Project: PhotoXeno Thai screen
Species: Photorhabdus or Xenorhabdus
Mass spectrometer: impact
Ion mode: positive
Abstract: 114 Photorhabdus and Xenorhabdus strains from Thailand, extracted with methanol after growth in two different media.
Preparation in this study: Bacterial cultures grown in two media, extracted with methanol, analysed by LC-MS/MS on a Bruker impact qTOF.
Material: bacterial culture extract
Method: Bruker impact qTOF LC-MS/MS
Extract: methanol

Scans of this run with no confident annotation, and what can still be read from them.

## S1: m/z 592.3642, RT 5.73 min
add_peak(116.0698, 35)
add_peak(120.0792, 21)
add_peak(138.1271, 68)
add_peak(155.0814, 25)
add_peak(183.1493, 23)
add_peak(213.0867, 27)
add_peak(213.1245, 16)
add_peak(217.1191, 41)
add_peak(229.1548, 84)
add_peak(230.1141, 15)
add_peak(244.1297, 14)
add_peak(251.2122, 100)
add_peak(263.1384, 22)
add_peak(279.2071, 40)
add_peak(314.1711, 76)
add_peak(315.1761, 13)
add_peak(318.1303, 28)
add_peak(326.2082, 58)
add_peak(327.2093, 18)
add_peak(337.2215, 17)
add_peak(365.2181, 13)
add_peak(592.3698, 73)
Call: Fragments with one fitting formula: 116.0698 C5H10NO2+.

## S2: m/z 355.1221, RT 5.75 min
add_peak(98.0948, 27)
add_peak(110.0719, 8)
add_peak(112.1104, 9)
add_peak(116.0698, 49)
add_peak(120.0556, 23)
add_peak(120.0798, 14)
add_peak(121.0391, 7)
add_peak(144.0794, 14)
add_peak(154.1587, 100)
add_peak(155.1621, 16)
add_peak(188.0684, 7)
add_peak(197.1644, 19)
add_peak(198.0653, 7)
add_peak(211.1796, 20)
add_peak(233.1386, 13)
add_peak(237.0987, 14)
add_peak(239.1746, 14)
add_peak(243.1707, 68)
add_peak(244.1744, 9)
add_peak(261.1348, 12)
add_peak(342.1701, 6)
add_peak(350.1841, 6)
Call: Fragments with one fitting formula: 154.1587 C10H20N+, 116.0698 C5H10NO2+, 112.1104 C7H14N+, 98.0948 C6H12N+. Formula candidates: C16H24N2O3PS+, score 0.10.

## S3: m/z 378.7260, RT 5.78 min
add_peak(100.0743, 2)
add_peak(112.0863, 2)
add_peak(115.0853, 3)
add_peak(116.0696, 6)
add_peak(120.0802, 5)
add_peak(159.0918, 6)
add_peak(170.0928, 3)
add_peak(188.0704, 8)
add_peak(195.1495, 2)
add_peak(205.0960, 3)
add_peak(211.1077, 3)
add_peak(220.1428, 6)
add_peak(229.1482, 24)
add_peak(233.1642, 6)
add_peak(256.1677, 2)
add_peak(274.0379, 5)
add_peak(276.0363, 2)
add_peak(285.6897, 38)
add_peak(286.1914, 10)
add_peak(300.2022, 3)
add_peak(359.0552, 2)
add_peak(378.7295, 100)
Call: Fragments with one fitting formula: 116.0696 C5H10NO2+, 115.0853 C5H11N2O+.

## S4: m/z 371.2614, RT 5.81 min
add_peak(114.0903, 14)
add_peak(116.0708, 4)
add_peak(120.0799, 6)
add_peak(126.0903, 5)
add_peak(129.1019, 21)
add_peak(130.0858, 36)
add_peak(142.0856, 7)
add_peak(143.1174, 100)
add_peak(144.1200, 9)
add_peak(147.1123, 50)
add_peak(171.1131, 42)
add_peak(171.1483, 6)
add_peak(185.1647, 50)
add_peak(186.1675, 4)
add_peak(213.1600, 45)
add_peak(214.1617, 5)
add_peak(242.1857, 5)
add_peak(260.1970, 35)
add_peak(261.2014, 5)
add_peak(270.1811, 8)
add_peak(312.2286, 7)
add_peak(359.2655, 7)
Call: Formula candidates: C18H35N4O4+, score 0.15.

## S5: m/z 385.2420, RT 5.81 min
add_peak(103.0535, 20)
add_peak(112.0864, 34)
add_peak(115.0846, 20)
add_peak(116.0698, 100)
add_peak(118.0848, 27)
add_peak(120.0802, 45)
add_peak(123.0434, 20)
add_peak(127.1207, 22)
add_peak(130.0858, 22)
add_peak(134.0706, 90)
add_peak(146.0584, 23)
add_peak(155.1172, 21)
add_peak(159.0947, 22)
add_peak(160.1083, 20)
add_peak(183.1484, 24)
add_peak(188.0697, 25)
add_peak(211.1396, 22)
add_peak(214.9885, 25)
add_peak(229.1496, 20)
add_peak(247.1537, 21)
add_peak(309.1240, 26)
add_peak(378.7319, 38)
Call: Fragments with one fitting formula: 127.1207 C7H15N2+, 118.0848 C5H12NO2+, 116.0698 C5H10NO2+, 115.0846 C5H11N2O+.

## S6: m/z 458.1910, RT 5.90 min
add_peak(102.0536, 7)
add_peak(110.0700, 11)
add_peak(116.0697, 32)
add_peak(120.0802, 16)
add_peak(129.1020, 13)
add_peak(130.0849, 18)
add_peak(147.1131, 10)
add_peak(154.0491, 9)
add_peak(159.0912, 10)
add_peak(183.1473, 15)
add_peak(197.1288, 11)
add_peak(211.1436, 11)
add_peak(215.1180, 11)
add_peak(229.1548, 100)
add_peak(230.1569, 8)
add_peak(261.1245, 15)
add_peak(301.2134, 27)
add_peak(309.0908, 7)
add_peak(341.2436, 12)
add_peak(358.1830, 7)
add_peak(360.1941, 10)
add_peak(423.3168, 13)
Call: Fragments with one fitting formula: 116.0697 C5H10NO2+, 102.0536 C4H8NO2+. Formula candidates: C23H28N3O7+, score 0.09.

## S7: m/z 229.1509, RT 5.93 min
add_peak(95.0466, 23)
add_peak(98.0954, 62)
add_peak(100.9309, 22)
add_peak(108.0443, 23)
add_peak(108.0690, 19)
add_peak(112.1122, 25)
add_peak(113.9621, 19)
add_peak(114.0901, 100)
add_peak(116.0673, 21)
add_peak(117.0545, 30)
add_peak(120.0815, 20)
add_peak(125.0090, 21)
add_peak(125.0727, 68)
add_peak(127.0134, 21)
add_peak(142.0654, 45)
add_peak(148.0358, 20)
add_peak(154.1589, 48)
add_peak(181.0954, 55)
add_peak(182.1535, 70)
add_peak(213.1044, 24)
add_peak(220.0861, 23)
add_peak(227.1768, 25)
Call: Fragments with one fitting formula: 154.1589 C10H20N+, 112.1122 C7H14N+, 98.0954 C6H12N+.

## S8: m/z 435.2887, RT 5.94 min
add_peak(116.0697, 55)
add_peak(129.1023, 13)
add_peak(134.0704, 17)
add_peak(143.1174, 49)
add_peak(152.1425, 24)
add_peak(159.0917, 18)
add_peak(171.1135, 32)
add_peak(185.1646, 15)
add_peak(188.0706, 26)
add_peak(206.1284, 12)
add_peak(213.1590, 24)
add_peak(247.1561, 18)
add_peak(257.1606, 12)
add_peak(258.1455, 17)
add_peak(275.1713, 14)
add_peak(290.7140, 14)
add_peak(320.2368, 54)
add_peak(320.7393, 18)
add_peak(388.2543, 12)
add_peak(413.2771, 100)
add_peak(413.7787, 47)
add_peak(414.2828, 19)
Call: Fragments with one fitting formula: 116.0697 C5H10NO2+.

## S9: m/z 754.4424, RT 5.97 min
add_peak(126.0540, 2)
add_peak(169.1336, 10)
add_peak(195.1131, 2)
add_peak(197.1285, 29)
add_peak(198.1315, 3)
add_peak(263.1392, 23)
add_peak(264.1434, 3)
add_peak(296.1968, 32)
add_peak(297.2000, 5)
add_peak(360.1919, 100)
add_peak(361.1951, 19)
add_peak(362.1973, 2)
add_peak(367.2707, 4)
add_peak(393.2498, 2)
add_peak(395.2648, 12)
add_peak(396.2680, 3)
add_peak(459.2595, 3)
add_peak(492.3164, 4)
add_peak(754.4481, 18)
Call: Ion C39H60N7O8+, likely [M+H]+ of C39H59N7O8; structure open. Class: Polypeptides.
Peak formulas, by exact mass: 169.1336: C9H17N2O+; 197.1285: C10H17N2O2+; 754.4481: C39H60N7O8+ (precursor)
Chance of each structure for C39H59N7O8 [M+H]+: CC(C)C(N)C(=O)N1CCCC1C(=O)NC(C(=O)NC(C(=O)N1CCCC1C(=O)N1CCCC1C(=O)NC(Cc1ccccc1)C(=O)O)C(C)C)C(C)C (in silico) 0.12; other 0.88

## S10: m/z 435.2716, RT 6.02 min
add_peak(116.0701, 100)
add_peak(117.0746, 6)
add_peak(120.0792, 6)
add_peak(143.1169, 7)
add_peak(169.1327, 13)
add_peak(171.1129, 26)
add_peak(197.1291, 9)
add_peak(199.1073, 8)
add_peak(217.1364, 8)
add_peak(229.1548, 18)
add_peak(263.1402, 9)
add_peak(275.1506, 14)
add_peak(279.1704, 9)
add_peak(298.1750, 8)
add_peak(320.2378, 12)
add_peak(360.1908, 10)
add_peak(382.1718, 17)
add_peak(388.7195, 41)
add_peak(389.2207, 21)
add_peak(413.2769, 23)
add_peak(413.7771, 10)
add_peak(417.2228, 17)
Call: Fragments with one fitting formula: 116.0701 C5H10NO2+.

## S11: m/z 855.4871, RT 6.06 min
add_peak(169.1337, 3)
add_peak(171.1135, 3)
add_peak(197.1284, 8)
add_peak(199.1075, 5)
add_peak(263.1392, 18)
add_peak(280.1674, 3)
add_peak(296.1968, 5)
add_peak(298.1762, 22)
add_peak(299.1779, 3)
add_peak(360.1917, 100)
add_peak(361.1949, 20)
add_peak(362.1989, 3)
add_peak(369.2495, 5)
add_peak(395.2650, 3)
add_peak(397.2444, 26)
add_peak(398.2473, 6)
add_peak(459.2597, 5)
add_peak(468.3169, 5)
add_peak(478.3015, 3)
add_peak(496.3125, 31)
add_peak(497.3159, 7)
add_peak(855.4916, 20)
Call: [M+H]+ of C43H66N8O10; a weak lead is CC(C)C(NC(=O)C(NC(=O)C1CCCN1C(=O)C(N)C(C)O)C(C)C)C(=O)NC(C(=O)N1CCCC1C(=O)N1CCCC1C(=O)NC(Cc1ccccc1)C(=O)O)C(C)C or something close to it.
Peak formulas, by exact mass: 197.1284: C10H17N2O2+; 199.1075: C9H15N2O3+; 855.4916: C43H67N8O10+ (precursor)
Chance of each structure for C43H66N8O10 [M+H]+: CC(C)C(NC(=O)C(NC(=O)C1CCCN1C(=O)C(N)C(C)O)C(C)C)C(=O)NC(C(=O)N1CCCC1C(=O)N1CCCC1C(=O)NC(Cc1ccccc1)C(=O)O)C(C)C 0.61; other 0.39

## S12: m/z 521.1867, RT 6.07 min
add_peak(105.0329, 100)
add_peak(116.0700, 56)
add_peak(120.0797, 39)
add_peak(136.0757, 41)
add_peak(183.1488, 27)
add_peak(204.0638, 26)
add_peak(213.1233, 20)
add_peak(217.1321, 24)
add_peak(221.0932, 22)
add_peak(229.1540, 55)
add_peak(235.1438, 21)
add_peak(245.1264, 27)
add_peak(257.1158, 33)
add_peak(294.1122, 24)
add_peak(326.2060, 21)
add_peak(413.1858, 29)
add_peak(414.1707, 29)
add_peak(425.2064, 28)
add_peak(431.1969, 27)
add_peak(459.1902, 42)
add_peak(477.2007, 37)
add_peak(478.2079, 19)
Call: Mass differences fit CO2 to 477.2007. Fragments with one fitting formula: 116.0700 C5H10NO2+.

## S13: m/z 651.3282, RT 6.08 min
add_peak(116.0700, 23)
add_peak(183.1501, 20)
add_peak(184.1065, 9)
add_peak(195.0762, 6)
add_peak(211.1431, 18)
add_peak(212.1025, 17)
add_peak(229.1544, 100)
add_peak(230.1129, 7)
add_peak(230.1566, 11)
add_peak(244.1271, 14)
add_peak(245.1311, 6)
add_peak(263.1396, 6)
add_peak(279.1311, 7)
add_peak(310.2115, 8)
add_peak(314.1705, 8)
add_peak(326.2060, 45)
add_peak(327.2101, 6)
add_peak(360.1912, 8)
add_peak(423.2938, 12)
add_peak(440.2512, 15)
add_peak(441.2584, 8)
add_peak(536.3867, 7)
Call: Ion C30H47N6O10+, likely [M+H]+ of C30H46N6O10; structure open. This scan alone may not settle the call.
Peak formulas, by exact mass: 116.0700: C5H10NO2+; 183.1501: C10H19N2O+; 184.1065: C8H14N3O2+; 195.0762: C9H11N2O3+; 211.1431: C11H19N2O2+; 212.1025: C9H14N3O3+; 229.1544: C11H21N2O3+; 230.1129: C9H16N3O4+; 244.1271: C10H18N3O4+; 360.1912: C19H26N3O4+

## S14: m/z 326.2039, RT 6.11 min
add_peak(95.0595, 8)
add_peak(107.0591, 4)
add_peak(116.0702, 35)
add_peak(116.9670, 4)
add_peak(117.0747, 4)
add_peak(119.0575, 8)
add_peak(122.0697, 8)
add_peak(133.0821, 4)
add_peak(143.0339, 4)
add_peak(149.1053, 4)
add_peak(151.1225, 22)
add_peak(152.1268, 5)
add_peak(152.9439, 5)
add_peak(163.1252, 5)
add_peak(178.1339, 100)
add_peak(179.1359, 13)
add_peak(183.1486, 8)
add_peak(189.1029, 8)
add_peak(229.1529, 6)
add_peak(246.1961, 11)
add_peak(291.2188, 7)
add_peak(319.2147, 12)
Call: Ion C16H28N3O4+, likely [M+H]+ of C16H27N3O4; structure open.
Peak formulas, by exact mass: 95.0595: C5H7N2+; 116.0702: C5H10NO2+; 122.0697: C6H8N3+; 149.1053: C9H13N2+; 151.1225: C9H15N2+; 178.1339: C10H16N3+; 183.1486: C10H19N2O+; 229.1529: C11H21N2O3+; 246.1961: C15H24N3+

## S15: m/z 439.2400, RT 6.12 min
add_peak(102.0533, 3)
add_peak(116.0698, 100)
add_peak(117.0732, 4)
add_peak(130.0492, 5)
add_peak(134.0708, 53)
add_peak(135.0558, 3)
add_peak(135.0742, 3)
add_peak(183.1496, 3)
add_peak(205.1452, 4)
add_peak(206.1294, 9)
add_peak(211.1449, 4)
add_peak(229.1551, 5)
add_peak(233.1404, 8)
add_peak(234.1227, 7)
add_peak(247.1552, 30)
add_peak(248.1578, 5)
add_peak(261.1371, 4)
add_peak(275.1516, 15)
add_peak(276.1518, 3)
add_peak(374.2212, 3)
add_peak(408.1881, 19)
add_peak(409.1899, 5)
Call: Fragments with one fitting formula: 116.0698 C5H10NO2+. Formula candidates: C22H35N2O7+, score 0.10.

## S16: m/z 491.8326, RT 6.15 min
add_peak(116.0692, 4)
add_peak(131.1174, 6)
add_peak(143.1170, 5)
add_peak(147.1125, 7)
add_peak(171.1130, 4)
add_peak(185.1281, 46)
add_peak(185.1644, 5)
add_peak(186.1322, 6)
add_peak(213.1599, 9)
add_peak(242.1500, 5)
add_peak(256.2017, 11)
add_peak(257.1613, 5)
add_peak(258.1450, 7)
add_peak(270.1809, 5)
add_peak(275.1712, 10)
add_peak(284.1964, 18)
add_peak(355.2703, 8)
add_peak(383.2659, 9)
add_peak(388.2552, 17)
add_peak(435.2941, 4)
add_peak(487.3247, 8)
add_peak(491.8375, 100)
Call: Fragments with one fitting formula: 116.0692 C5H10NO2+.

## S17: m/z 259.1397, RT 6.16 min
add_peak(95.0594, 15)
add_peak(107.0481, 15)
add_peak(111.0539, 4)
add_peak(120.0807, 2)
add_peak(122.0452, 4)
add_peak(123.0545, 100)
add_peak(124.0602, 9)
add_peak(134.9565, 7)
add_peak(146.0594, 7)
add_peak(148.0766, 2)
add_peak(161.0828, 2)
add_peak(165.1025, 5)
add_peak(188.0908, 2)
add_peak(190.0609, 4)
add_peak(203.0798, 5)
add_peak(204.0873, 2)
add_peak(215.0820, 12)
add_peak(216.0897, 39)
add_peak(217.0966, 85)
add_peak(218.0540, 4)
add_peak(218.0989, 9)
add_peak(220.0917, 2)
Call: [M+H]+ of C15H18N2O2; best candidate, uncertain: lumizinone A, CC(C)Cc1ncc(Cc2ccc(O)cc2)[nH]c1=O. This scan alone may not settle the call.
Peak formulas, by exact mass: 95.0594: C5H7N2+; 107.0481: C7H7O+; 111.0539: C5H7N2O+; 123.0545: C6H7N2O+; 146.0594: C9H8NO+; 165.1025: C9H13N2O+; 203.0798: C11H11N2O2+; 215.0820: C12H11N2O2+; 217.0966: C12H13N2O2+
Chance of each structure for C15H18N2O2 [M+H]+: lumizinone A, CC(C)Cc1ncc(Cc2ccc(O)cc2)[nH]c1=O 0.70; other 0.30

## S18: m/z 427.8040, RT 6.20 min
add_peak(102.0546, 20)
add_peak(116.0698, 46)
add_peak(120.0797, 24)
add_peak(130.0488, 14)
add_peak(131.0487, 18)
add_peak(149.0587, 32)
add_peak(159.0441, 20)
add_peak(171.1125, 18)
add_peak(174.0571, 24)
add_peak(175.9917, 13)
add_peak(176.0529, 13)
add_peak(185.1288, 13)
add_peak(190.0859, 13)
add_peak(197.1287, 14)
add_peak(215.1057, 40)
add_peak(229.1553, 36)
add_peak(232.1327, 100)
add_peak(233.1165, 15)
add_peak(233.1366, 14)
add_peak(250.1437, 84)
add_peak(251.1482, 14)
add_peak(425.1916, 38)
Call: Fragments with one fitting formula: 116.0698 C5H10NO2+, 102.0546 C4H8NO2+.

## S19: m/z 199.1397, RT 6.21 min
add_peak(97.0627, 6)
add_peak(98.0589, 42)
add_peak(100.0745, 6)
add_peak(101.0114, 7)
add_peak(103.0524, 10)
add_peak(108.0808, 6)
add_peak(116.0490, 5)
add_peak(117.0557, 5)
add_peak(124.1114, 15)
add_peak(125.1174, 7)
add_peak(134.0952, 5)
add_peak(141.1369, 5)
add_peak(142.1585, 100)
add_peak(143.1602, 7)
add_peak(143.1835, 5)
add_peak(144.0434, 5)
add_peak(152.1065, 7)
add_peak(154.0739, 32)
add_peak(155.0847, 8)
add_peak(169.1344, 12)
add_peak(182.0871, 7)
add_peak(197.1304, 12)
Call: Not annotated.

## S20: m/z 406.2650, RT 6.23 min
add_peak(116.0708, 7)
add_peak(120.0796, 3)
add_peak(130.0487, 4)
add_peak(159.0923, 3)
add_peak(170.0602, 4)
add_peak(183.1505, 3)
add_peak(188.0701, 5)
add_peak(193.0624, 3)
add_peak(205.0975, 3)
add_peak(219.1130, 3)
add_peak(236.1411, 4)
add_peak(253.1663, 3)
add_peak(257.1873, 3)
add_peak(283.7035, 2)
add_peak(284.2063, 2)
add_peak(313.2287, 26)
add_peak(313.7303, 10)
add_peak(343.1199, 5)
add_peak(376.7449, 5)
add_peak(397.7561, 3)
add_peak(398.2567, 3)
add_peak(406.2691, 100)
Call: Fragments with one fitting formula: 116.0708 C5H10NO2+.

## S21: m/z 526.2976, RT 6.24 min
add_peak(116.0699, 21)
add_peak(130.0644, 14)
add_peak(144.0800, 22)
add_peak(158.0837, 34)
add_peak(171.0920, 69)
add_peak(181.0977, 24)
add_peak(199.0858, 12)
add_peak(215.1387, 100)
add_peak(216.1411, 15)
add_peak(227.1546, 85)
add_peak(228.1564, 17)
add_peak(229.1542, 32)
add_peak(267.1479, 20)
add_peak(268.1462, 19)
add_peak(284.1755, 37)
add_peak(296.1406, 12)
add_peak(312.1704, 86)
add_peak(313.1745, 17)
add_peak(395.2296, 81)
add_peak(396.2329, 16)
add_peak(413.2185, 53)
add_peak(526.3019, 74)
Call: Fragments with one fitting formula: 116.0699 C5H10NO2+.

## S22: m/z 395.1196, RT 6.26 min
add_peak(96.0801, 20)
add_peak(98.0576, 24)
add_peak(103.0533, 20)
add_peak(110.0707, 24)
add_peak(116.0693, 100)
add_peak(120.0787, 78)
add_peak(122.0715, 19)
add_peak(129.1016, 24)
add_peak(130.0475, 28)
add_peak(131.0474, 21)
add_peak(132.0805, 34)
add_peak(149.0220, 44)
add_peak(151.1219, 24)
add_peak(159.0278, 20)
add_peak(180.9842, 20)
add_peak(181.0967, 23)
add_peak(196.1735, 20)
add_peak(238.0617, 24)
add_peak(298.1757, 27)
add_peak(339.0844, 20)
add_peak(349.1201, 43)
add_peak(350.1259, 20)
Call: Fragments with one fitting formula: 116.0693 C5H10NO2+. Formula candidates: C14H24N2O9P+, score 0.33; C21H19N2O6+, score 0.08.
